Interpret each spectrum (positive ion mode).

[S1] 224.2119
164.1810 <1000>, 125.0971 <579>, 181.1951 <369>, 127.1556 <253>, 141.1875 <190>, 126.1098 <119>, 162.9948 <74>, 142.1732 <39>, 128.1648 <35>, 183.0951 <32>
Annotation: Ion formula C13H26N3+; adduct and structure open. This scan alone may not settle the call. Much of the strong signal is not assigned to this ion. Eluted at 4594 s.

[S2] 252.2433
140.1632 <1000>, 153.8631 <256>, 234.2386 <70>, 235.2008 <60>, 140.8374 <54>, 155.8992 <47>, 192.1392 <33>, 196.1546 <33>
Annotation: Ion formula C15H30N3+; adduct and structure open. This scan alone may not settle the call. Much of the strong signal is not assigned to this ion. Eluted at 4617 s.

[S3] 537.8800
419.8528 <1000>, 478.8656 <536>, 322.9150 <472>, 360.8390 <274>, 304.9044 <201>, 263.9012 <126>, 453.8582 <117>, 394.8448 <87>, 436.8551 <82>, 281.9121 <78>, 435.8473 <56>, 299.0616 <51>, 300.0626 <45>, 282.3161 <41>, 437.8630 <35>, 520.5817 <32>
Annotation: Likely inorganic or metal-containing ion. Eluted at 4625 s.

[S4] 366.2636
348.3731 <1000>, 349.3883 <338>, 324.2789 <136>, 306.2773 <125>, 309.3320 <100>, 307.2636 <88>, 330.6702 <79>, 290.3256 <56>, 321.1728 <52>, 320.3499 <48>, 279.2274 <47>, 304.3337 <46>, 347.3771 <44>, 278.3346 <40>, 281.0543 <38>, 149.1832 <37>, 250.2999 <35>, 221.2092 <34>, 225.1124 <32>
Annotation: Best ion formula, uncertain: C21H36NO4+. This scan alone may not settle the call. Much of the strong signal is not assigned to this ion. Eluted at 4638 s.

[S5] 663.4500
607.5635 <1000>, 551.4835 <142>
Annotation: Best ion formula, uncertain: C42H64O4P+. This scan alone may not settle the call. Eluted at 4646 s.

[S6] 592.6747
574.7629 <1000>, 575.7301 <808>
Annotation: Best ion formula, uncertain: C41H86N+. This scan alone may not settle the call. Eluted at 4652 s.

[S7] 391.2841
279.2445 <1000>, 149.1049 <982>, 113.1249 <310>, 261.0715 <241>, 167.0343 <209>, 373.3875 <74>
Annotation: Best ion formula, uncertain: C24H39O4+. This scan alone may not settle the call. Much of the strong signal is not assigned to this ion. Eluted at 4656 s.

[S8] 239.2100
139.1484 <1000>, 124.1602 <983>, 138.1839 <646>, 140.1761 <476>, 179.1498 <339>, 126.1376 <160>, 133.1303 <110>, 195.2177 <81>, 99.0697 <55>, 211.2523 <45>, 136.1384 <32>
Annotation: Ion formula C14H27N2O+; adduct and structure open. This scan alone may not settle the call. Much of the strong signal is not assigned to this ion. Eluted at 4656 s.

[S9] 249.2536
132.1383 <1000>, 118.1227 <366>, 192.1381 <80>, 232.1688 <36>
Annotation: Low-mass fragments fit 132.1383 C7H18NO+, 118.1227 C6H16NO+. Formula: undetermined. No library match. Eluted at 4656 s.

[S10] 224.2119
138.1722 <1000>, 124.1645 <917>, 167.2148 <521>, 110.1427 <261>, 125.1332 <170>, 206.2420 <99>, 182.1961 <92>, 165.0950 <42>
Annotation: Ion formula C13H26N3+; adduct and structure open. This scan alone may not settle the call. Much of the strong signal is not assigned to this ion. Eluted at 4658 s.

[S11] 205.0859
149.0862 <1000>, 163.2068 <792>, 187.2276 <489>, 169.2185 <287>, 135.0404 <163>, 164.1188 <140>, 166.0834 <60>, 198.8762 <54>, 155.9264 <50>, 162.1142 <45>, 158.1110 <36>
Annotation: Best ion formula, uncertain: C12H13O3+. This scan alone may not settle the call. Much of the strong signal is not assigned to this ion. Eluted at 4661 s.

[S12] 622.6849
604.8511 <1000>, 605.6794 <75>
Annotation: Best ion formula, uncertain: C42H88NO+. This scan alone may not settle the call. Eluted at 4662 s.

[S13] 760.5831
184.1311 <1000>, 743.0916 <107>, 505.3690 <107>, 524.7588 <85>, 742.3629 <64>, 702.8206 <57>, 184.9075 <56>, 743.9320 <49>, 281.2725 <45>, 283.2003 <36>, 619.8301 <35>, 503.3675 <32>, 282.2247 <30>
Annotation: Ion formula C42H83NO8P+; adduct and structure open. This scan alone may not settle the call. Much of the strong signal is not assigned to this ion. Eluted at 4687 s.

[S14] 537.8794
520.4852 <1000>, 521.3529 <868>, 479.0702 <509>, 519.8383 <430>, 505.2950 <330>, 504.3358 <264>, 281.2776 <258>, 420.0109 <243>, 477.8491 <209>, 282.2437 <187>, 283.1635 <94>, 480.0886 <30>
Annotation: Likely inorganic or metal-containing ion. This scan alone may not settle the call. Eluted at 4688 s.

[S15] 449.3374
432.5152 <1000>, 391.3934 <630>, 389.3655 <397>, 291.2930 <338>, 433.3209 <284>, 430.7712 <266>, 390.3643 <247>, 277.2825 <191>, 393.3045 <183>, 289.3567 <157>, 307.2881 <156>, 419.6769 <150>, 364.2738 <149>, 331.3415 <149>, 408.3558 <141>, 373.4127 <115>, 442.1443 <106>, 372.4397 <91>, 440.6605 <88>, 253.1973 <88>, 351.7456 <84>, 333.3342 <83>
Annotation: Best ion formula, uncertain: C26H45N2O4+. This scan alone may not settle the call. Much of the strong signal is not assigned to this ion. Eluted at 4695 s.

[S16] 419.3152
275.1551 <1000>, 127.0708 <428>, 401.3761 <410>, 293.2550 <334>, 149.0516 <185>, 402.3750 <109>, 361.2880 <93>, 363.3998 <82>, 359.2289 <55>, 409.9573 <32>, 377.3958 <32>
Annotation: Best ion formula, uncertain: C26H43O4+. This scan alone may not settle the call. Much of the strong signal is not assigned to this ion. Eluted at 4704 s.

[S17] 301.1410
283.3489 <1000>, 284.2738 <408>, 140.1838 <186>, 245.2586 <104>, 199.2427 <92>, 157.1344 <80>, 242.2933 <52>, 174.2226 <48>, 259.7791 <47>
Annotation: Best ion formula, uncertain: C16H22NaO4+. Another ion of the same compound would help confirm this. Eluted at 4714 s.

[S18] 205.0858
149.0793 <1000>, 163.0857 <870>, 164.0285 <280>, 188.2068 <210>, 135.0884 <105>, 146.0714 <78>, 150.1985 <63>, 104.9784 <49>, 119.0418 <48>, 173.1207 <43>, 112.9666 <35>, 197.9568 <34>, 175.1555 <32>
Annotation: Best ion formula, uncertain: C12H13O3+. This scan alone may not settle the call. Much of the strong signal is not assigned to this ion. Eluted at 4722 s.

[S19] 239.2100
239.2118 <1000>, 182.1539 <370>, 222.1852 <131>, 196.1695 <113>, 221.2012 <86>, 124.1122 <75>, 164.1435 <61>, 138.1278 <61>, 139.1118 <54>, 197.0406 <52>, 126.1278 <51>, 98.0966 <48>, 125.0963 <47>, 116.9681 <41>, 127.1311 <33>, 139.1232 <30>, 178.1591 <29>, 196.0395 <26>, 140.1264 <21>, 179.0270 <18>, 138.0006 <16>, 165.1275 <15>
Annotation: C14H27N2O+; most likely C14H26N2O as [M+H]+. No structure assigned. Eluted at 4722 s.
Peaks:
98.0966: C6H12N+
124.1122: C8H14N+
125.0963: C8H13O+
126.1278: C8H16N+
138.1278: C9H16N+
139.1118: C9H15O+
139.1232: C8H15N2+
164.1435: C11H18N+
165.1275: C11H17O+
178.1591: C12H20N+
182.1539: C11H20NO+
196.1695: C12H22NO+
221.2012: C14H25N2+
222.1852: C14H24NO+
239.2118: C14H27N2O+ precursor

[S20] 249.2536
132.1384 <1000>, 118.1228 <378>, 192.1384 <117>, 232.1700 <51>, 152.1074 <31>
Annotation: Low-mass fragments fit 132.1384 C7H18NO+, 118.1228 C6H16NO+. Formula: undetermined. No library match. Eluted at 4723 s.

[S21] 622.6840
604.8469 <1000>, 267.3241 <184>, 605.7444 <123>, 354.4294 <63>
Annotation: Best ion formula, uncertain: C42H88NO+. This scan alone may not settle the call. Eluted at 4728 s.

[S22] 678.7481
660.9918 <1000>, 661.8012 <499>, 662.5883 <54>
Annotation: Likely inorganic or metal-containing ion. This scan alone may not settle the call. Eluted at 4732 s.

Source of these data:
Species: Homo sapiens
Acquired on: LTQ Orbitrap Velos
Preparation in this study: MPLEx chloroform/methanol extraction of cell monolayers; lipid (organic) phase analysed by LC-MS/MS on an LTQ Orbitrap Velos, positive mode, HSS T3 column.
Treatment: icMERS-CoV infection
Material: primary human airway epithelial cells
Method: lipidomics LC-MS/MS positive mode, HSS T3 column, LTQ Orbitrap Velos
Time: 12 h
Data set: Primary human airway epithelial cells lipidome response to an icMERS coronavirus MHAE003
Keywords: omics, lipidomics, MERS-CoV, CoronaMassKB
